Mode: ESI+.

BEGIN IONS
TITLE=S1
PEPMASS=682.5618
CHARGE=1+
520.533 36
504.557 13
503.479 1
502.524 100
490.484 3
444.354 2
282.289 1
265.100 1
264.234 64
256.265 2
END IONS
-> Likely inorganic or metal-containing ion. Eluted at 49.9 min.

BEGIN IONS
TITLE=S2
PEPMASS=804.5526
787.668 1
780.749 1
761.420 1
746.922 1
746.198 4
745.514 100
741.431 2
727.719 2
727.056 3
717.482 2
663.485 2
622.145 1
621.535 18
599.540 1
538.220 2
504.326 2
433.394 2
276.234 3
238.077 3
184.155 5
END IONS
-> Best ion formula, uncertain: C44H80NNaO8P+. Eluted at 49.4 min.

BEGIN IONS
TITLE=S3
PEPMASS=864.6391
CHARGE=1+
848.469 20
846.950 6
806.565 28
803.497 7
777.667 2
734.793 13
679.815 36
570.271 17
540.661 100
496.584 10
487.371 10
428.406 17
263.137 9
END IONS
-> Best ion formula, uncertain: C46H90NO13+. A better scan would help confirm this. Eluted at 49.8 min.

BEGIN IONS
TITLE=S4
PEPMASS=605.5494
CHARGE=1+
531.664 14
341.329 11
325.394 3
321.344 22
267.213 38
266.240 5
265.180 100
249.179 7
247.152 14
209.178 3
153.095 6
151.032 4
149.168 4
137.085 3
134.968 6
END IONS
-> Likely formula C39H74O5 ([M+H-H2O]+, ion C39H73O4+). Class: Glycerolipids. A better scan would help confirm this. Eluted at 51.8 min.
Annotated peaks: 265.180: C16H25O3+

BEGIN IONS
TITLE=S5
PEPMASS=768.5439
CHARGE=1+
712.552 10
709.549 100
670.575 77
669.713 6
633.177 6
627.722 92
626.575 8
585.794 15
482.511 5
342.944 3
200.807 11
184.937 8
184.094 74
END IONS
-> Composition C43H77NO8P+; not identified further. What was isolated is the M+2 isotope of that ion. Eluted at 52.1 min.

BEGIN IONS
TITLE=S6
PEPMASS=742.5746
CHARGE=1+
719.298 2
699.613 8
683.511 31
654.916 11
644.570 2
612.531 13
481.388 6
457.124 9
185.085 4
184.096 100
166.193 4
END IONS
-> Best ion formula, uncertain: C42H81NO7P+. A better scan would help confirm this. Eluted at 51.4 min.

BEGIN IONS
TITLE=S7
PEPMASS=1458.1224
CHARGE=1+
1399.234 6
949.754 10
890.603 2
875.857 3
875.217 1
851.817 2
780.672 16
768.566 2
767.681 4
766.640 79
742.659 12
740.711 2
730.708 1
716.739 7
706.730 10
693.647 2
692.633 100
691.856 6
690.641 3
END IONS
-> Best ion formula, uncertain: C80H160N2NaO14P2+. This ion alone may not settle the call. Some main peaks are unassigned, so the spectrum may be mixed. Eluted at 53.2 min.

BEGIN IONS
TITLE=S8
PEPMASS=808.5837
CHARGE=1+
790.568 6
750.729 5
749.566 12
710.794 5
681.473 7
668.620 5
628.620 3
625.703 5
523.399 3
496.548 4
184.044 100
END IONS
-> Best ion formula, uncertain: C46H83NO8P+. A better scan would help confirm this. Eluted at 51.1 min.

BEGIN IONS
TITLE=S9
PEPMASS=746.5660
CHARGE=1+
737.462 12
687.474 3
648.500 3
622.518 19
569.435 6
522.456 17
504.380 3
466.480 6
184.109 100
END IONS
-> Tentatively the lipid PE 36:1 (C41H80NO8P, [M+H]+). A better scan would help confirm this. Eluted at 51.6 min.
Annotated peaks: 622.518: C34H73NO6P+; 569.435: C33H62O5P+; 184.109: C6H19NO3P+

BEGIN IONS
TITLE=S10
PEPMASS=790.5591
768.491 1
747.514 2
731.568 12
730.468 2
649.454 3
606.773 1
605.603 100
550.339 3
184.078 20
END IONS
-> Best ion formula, uncertain: C42H81NO10P+. Eluted at 53.1 min.

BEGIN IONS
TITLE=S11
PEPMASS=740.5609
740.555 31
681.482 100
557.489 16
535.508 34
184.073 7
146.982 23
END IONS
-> Tentatively the lipid PC O-32:1 (C40H80NO7P, [M+Na]+). Eluted at 53.4 min.
Annotated peaks: 740.555: precursor; 681.482: C37H71NaO7P+; 557.489: C35H66NaO3+; 146.982: C2H5NaO4P+

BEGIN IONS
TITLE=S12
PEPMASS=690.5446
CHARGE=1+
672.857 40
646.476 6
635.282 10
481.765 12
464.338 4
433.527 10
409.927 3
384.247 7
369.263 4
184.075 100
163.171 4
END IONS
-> Probably PC O-30:1, C38H76NO7P, as [M+H]+. Eluted at 49.5 min.
Annotated peaks: 184.075: C12H10NO+

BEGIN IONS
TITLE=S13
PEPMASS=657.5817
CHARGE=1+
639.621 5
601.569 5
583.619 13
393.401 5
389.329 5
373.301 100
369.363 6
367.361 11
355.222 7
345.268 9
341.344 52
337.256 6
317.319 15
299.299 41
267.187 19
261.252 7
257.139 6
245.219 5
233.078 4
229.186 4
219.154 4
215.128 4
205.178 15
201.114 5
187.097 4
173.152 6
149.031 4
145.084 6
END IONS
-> Composition C43H77O4+; not identified further. A better scan would help confirm this. Eluted at 52.4 min.

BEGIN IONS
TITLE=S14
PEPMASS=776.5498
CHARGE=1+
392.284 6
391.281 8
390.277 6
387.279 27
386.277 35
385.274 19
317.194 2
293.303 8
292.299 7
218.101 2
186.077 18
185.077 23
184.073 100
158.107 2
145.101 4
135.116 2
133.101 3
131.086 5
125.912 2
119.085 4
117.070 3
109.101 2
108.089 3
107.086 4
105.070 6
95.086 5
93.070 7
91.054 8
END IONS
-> Best ion formula, uncertain: C45H77NO7P+. What was isolated is the M+2 isotope of that ion. Eluted at 53.2 min.

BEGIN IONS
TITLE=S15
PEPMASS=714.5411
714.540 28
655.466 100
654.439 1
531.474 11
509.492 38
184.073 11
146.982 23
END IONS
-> Probably PC O-30:0, C38H78NO7P, as [M+Na]+. Eluted at 53.0 min.
Annotated peaks: 714.540: precursor; 655.466: C35H69NaO7P+; 531.474: C33H64NaO3+; 509.492: C33H65O3+; 146.982: C2H5NaO4P+

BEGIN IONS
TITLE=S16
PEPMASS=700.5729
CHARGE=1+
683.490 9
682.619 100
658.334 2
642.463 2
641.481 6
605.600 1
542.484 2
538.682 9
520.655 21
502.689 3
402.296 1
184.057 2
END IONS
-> Composition C40H78NO8+; not identified further. A better scan would help confirm this. Some main peaks are unassigned, so the spectrum may be mixed. Eluted at 49.8 min.

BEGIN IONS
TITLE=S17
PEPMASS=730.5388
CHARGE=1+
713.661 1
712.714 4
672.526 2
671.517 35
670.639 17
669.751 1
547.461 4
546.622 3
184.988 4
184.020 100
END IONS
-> Best ion formula, uncertain: C40H77NO8P+. A better scan would help confirm this. Some main peaks are unassigned, so the spectrum may be mixed. Eluted at 49.6 min.

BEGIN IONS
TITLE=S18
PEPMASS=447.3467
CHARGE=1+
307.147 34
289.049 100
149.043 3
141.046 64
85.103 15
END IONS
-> Best ion formula, uncertain: C28H47O4+. Some main peaks are unassigned, so the spectrum may be mixed. Eluted at 50.1 min.

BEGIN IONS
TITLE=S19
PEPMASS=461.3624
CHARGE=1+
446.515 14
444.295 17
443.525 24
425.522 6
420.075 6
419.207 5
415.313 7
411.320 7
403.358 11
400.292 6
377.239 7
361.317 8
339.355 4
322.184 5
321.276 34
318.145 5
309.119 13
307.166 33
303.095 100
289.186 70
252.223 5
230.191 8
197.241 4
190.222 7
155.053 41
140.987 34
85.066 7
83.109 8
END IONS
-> Best ion formula, uncertain: C29H49O4+. A better scan would help confirm this. Some main peaks are unassigned, so the spectrum may be mixed. Eluted at 49.6 min.

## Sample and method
Source: Homo sapiens
Instrument: LTQ Orbitrap Velos
Preparation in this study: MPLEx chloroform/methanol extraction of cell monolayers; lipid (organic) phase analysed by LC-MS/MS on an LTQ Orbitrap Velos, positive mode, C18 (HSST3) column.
Material: cultured lung cells, lipid extract
Method: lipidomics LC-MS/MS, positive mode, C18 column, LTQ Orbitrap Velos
Time: 12 h
Treatment: mock infection
Extract: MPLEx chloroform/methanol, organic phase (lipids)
Strain: Calu-3
Project: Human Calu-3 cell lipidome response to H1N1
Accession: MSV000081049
